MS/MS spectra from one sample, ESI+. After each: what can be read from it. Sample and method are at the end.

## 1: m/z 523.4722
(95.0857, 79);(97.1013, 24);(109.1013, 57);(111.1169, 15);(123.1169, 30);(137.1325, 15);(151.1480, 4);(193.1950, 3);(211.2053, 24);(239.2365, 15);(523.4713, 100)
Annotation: Best ion formula, uncertain: C33H63O4+. RT = 68.9 min.
Annotated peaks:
  95.0857 C7H11+
  97.1013 C7H13+
  109.1013 C8H13+
  111.1169 C8H15+
  123.1169 C9H15+
  137.1325 C10H17+
  151.1480 C11H19+
  193.1950 C14H25+
  211.2053 C14H27O+
  239.2365 C16H31O+
  523.4713 precursor

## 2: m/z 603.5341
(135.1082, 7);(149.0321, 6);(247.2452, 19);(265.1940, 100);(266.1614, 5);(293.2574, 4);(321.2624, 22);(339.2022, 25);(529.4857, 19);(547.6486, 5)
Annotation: Ion C39H71O4+, likely [M+H-H2O]+ of C39H72O5; structure open. This scan alone may not settle the call. Confidence 0.90. RT = 68.0 min.
Annotated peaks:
  265.1940 C20H25+

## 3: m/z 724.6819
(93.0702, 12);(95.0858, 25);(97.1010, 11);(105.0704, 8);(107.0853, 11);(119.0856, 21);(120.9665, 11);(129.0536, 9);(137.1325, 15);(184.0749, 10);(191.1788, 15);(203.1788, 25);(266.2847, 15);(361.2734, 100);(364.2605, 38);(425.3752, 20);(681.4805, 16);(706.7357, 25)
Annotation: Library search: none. Formula candidates: C45H90NO5+ (73% of fragment height). The first would be C45H86O5 as [M+NH4]+. Assuming C45H90NO5+: peaks explained: 361.2734 C23H37O3+, 266.2847 C18H36N+, 203.1788 C15H23+, 191.1788 C14H23+, 137.1325 C10H17+, 119.0856 C9H11+, 107.0853 C8H11+, 105.0704 C8H9+, 97.1010 C7H13+, 95.0858 C7H11+, 93.0702 C7H9+. RT = 68.5 min

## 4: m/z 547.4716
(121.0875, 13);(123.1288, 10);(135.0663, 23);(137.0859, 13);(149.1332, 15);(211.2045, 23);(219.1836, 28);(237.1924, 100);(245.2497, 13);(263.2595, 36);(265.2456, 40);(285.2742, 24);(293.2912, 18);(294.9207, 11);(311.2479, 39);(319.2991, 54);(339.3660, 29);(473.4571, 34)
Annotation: Composition C35H63O4+; not identified further. This scan alone may not settle the call. RT = 69.1 min

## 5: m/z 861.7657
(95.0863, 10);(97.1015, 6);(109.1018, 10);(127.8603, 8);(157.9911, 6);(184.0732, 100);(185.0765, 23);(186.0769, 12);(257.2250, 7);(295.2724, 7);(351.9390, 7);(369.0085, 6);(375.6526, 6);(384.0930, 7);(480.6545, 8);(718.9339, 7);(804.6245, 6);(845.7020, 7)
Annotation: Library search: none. Formula: undetermined. Fragments with one fitting formula: 109.1018 C8H13+, 97.1015 C7H13+, 95.0863 C7H11+. RT = 69.3 min

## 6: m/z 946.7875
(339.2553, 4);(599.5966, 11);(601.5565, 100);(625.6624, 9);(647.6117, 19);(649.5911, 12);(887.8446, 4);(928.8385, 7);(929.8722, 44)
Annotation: Ion C61H104NO6+, likely [M+NH4]+ of C61H100O6; structure open. Likely class: Glycerolipids. Confidence 0.82. RT = 68.8 min.
Annotated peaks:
  599.5966 C38H79O4+
  601.5565 C40H73O3+
  625.6624 C45H85+
  647.6117 C46H79O+
  649.5911 C45H77O2+

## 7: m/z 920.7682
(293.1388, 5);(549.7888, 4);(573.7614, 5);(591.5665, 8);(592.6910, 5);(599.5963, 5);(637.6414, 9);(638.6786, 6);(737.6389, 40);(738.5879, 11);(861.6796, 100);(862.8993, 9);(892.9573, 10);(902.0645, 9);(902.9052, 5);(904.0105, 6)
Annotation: Best ion formula, uncertain: C59H102NO6+. RT = 68.4 min

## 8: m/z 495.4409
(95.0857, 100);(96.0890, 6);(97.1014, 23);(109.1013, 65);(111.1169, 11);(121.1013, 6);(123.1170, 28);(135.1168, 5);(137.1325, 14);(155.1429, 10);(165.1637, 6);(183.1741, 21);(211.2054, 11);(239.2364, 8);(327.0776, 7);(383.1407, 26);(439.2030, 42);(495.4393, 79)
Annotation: Best ion formula, uncertain: C31H59O4+. RT = 67.9 min.
Annotated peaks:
  95.0857 C7H11+
  97.1014 C7H13+
  109.1013 C8H13+
  111.1169 C8H15+
  121.1013 C9H13+
  123.1170 C9H15+
  135.1168 C10H15+
  137.1325 C10H17+
  155.1429 C10H19O+
  165.1637 C12H21+
  183.1741 C12H23O+
  211.2054 C14H27O+
  239.2364 C16H31O+
  495.4393 precursor

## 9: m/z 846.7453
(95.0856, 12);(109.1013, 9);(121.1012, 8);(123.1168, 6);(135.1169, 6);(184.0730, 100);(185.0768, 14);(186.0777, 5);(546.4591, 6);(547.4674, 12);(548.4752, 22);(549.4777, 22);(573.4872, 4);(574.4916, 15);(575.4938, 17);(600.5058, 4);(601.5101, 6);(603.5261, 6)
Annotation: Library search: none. Formula: undetermined. Fragments with one fitting formula: 135.1169 C10H15+, 123.1168 C9H15+, 121.1012 C9H13+, 109.1013 C8H13+, 95.0856 C7H11+. RT = 68.3 min

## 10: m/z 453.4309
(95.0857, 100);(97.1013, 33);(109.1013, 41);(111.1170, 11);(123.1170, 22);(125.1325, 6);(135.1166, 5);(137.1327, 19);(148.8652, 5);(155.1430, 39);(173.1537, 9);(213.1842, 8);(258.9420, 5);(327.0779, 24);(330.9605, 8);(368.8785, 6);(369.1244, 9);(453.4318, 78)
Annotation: Best ion formula, uncertain: C29H57O3+. Confidence 0.56. RT = 68.5 min.
Annotated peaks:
  95.0857 C7H11+
  97.1013 C7H13+
  109.1013 C8H13+
  111.1170 C8H15+
  123.1170 C9H15+
  125.1325 C9H17+
  135.1166 C10H15+
  137.1327 C10H17+
  155.1430 C10H19O+
  173.1537 C10H21O2+
  213.1842 C13H25O2+
  453.4318 precursor

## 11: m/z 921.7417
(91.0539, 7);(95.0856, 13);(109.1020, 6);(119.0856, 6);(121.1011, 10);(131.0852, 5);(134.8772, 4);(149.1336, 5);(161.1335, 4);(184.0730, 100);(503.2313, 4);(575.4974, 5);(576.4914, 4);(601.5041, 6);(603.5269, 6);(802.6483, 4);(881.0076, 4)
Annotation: Best ion formula, uncertain: C54H102N2O7P+. Confidence 0.58. RT = 68.6 min.
Annotated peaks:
  91.0539 C7H7+
  95.0856 C7H11+
  109.1020 C8H13+
  119.0856 C9H11+
  121.1011 C9H13+
  131.0852 C10H11+
  161.1335 C12H17+
  184.0730 C5H15NO4P+
  802.6483 C49H89NO5P+

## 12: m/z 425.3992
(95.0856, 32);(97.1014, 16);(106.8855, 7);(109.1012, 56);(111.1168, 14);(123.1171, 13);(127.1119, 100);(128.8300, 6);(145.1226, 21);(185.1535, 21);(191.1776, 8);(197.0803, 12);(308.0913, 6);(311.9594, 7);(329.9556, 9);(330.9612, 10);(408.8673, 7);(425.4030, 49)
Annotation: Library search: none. Formula candidates: C27H53O3+ (61% of fragment height). The first would be C27H52O3 as [M+H]+. Assuming C27H53O3+: assigned ions: 185.1535 C11H21O2+, 145.1226 C8H17O2+, 127.1119 C8H15O+, 123.1171 C9H15+, 111.1168 C8H15+, 109.1012 C8H13+, 97.1014 C7H13+, 95.0856 C7H11+. RT = 68.6 min

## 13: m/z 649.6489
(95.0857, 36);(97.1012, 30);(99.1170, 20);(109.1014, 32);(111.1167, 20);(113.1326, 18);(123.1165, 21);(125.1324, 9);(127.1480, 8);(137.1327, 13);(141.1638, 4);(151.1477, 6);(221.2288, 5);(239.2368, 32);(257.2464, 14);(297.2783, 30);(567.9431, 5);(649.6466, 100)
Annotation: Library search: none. Formula candidates: C43H85O3+ (89% of fragment height). The first would be C43H84O3 as [M+H]+. Assuming C43H85O3+: fragment formulas: 297.2783 C19H37O2+, 257.2464 C16H33O2+, 239.2368 C16H31O+, 151.1477 C11H19+, 141.1638 C10H21+, 137.1327 C10H17+, 127.1480 C9H19+, 125.1324 C9H17+, 123.1165 C9H15+, 113.1326 C8H17+, 111.1167 C8H15+, 109.1014 C8H13+, 99.1170 C7H15+, 97.1012 C7H13+, 95.0857 C7H11+. RT = 68.7 min

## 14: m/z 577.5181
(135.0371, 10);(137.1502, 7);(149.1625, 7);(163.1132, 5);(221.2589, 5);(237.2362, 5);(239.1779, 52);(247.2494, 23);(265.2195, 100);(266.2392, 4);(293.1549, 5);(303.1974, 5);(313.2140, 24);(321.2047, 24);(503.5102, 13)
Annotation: Composition C37H69O4+; not identified further. This scan alone may not settle the call. RT = 67.9 min

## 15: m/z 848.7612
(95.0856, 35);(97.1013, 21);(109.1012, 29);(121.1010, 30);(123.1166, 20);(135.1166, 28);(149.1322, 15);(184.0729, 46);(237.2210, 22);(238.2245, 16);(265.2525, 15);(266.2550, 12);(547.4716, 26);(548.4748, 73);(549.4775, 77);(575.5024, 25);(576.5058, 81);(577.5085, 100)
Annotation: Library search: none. Formula: undetermined. Fragments with one fitting formula: 149.1322 C11H17+, 135.1166 C10H15+, 123.1166 C9H15+, 121.1010 C9H13+, 109.1012 C8H13+, 97.1013 C7H13+, 95.0856 C7H11+. RT = 69.0 min

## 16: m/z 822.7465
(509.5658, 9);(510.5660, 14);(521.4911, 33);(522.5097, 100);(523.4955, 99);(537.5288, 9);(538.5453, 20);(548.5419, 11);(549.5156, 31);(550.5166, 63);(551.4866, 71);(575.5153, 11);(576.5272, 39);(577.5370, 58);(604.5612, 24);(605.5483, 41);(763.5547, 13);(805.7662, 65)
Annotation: Best ion formula, uncertain: C51H98NO6+. The selected precursor is its M+2 isotope peak. RT = 68.9 min

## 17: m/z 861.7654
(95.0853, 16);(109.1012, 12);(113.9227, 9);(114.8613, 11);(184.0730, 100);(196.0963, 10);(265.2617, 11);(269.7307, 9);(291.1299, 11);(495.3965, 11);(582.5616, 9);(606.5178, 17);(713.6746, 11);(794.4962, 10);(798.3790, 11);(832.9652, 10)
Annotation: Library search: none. Formula: undetermined. Fragments with one fitting formula: 109.1012 C8H13+, 95.0853 C7H11+. RT = 68.9 min

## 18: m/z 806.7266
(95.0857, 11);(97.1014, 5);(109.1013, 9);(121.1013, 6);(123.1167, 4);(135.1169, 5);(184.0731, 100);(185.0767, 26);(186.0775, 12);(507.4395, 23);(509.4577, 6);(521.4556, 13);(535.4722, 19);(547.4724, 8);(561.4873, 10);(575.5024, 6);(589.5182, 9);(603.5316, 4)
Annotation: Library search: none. Formula: undetermined. Fragments with one fitting formula: 135.1169 C10H15+, 121.1013 C9H13+, 109.1013 C8H13+, 95.0857 C7H11+. RT = 68.4 min

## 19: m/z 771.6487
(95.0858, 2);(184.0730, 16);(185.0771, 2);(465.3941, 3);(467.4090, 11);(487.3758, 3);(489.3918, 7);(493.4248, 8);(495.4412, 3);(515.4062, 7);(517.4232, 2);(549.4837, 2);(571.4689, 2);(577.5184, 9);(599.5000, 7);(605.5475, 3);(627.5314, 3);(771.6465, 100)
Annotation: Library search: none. Formula: undetermined. Fragments with one fitting formula: 95.0858 C7H11+. RT = 68.1 min

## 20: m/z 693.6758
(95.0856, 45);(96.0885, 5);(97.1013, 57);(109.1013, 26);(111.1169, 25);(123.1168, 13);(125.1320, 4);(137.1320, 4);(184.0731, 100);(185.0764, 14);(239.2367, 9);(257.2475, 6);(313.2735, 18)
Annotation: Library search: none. Formula: undetermined. Fragments with one fitting formula: 123.1168 C9H15+, 111.1169 C8H15+, 109.1013 C8H13+, 97.1013 C7H13+, 95.0856 C7H11+. RT = 68.6 min

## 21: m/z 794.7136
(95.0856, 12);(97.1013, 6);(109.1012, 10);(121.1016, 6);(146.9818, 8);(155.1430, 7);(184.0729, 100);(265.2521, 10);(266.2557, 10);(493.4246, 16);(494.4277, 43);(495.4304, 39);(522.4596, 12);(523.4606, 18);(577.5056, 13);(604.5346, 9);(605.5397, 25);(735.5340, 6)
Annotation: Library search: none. Formula: undetermined. Fragments with one fitting formula: 121.1016 C9H13+, 109.1012 C8H13+, 97.1013 C7H13+, 95.0856 C7H11+. RT = 67.9 min

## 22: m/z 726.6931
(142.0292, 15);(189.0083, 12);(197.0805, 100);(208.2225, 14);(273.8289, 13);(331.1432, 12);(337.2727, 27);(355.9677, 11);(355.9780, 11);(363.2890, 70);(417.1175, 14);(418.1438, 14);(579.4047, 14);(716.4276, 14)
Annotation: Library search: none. Formula candidates: C45H92NO5+ (49% of fragment height). RT = 68.7 min

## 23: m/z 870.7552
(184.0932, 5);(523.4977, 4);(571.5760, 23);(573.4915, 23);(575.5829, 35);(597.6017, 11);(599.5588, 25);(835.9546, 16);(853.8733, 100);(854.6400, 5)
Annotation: Best ion formula, uncertain: C55H100NO6+. RT = 68.6 min

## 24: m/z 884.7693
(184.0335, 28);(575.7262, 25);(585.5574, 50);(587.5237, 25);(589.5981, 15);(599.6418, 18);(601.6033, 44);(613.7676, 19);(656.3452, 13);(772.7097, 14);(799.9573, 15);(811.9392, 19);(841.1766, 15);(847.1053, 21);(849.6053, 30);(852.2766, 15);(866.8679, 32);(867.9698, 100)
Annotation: Best ion formula, uncertain: C56H102NO6+. RT = 69.1 min

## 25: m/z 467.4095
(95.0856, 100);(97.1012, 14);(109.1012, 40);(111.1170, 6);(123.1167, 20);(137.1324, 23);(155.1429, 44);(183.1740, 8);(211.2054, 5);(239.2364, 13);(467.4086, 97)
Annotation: Best ion formula, uncertain: C29H55O4+. Likely class: Glycerolipids. Confidence 0.66. RT = 67.9 min.
Annotated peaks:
  95.0856 C7H11+
  97.1012 C7H13+
  109.1012 C8H13+
  111.1170 C8H15+
  123.1167 C9H15+
  137.1324 C10H17+
  155.1429 C10H19O+
  183.1740 C12H23O+
  211.2054 C14H27O+
  239.2364 C16H31O+
  467.4086 precursor

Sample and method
Organism or sample type: Homo sapiens
Instrument: LTQ Orbitrap Velos
Study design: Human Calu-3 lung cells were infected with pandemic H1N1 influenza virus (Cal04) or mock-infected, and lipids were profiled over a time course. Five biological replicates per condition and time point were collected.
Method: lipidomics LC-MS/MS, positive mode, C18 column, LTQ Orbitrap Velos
Material: cultured lung cells, lipid extract
Strain: Calu-3
Treatment: pandemic H1N1 influenza virus (Cal04)
Time: 12 h
Extract: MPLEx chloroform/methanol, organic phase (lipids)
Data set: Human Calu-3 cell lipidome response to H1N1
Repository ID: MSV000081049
